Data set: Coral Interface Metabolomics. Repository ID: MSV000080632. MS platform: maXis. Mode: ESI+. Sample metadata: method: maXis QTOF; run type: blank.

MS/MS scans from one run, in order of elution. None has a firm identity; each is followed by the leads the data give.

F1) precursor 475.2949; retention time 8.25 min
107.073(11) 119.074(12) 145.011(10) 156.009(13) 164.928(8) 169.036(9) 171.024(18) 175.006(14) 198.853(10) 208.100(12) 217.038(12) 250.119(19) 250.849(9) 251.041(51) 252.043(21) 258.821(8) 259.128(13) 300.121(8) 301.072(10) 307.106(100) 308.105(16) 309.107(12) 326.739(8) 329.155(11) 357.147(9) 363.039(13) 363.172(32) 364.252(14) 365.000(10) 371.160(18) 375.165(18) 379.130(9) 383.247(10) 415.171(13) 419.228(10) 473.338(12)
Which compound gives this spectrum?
Ion formula probably C28H44O4P+. This scan alone may not settle the call. Much of the strong signal is not assigned to this ion.

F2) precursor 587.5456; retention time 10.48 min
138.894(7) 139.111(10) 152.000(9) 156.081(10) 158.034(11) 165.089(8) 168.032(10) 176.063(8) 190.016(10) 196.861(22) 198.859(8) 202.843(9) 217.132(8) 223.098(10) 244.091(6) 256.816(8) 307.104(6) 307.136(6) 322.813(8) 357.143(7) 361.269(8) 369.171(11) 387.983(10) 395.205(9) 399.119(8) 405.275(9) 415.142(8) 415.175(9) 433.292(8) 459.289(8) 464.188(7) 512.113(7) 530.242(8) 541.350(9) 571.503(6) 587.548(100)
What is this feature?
Ion formula probably C36H72N2NaO2+. Another ion of the same compound would help confirm this.

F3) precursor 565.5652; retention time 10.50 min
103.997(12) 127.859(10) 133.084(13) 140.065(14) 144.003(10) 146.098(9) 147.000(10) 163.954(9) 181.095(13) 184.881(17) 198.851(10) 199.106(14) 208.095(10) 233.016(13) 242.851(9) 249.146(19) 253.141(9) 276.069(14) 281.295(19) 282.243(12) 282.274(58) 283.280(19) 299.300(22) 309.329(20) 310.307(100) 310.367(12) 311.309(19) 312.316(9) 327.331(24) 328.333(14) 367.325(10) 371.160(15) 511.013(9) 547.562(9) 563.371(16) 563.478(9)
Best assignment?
Ion formula probably C36H73N2O2+. Much of the strong signal is not assigned to this ion.

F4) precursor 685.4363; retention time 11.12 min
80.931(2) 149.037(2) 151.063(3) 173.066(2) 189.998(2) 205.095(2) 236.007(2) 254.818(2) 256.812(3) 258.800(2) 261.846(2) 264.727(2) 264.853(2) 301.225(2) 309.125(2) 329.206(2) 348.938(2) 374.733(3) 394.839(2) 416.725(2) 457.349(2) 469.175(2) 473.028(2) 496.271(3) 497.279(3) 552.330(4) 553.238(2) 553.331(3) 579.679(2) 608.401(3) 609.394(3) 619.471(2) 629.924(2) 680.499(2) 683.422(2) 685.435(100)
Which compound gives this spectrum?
Ion formula C42H63NaO4P+; adduct and structure open. Another ion of the same compound would help confirm this.

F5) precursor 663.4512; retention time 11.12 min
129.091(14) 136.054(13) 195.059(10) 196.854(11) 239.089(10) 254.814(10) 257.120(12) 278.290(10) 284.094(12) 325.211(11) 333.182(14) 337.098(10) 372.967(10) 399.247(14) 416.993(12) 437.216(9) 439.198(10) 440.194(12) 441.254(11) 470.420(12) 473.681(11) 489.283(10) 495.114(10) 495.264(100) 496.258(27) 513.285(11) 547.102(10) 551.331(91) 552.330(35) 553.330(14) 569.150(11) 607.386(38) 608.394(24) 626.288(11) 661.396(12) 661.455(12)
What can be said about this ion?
[M+H]+ of C42H63O4P; a weak lead is Tris(2,4-di-tert-butylphenyl)phosphate, CC(C)(C)c1ccc(OP(=O)(Oc2ccc(C(C)(C)C)cc2C(C)(C)C)Oc2ccc(C(C)(C)C)cc2C(C)(C)C)c(C(C)(C)C)c1 or something close to it.

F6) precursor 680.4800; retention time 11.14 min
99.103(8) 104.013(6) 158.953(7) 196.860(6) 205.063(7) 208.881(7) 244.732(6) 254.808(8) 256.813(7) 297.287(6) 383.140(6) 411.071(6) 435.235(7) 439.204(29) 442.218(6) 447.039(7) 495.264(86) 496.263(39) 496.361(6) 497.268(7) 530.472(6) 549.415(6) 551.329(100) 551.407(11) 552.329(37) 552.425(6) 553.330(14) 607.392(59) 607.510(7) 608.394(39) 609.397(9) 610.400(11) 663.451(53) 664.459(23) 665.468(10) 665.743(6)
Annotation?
Ion formula probably C42H67NO4P+. Class: Organic phosphoric acids and derivatives. Confidence 0.86.
Peak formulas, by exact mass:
  664.459 C42H65O4P+•
  663.451 C42H64O4P+
  607.392 C38H56O4P+
  551.329 C34H48O4P+
  496.263 C29H39NO4P+
  495.264 C30H40O4P+
  439.204 C26H32O4P+
  383.140 C22H24O4P+
  205.063 C8H14O4P+

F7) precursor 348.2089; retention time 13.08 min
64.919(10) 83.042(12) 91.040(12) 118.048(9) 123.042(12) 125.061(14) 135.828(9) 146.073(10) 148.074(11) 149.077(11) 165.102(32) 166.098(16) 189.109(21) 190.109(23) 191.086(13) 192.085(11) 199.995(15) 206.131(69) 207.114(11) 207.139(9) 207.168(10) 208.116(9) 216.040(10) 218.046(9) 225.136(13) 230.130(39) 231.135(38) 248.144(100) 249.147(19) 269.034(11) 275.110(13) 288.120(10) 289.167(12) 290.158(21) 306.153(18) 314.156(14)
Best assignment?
Unknown.

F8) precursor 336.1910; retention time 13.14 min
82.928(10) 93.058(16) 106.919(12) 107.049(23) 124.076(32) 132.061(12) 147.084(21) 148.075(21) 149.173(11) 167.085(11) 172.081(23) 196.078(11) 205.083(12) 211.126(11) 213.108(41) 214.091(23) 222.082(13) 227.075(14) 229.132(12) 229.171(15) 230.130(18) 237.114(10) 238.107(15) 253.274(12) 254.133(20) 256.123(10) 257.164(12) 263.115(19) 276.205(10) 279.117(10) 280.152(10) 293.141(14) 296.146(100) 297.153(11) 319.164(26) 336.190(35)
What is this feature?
Precursor loses NH3 to 319.164.
